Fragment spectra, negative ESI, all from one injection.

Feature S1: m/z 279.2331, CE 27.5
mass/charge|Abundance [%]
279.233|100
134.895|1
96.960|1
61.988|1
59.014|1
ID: Ion formula probably C18H31O2-. The call may need more than this one scan.

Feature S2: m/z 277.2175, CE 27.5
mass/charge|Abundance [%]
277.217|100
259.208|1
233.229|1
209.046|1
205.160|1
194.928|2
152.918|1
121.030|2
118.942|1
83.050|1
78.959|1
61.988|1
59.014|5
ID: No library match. No formula scored well. Mass differences fit H2O to 259.208, CO2 to 233.229. By mass alone: 83.050 C5H7O-, 59.014 C2H3O2-.

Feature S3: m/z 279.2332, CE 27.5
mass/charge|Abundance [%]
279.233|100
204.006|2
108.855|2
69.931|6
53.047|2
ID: Ion formula probably C18H31O2-.

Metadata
Study organism: Clematis chinensis
Mass spectrometer: Q Exactive
Study: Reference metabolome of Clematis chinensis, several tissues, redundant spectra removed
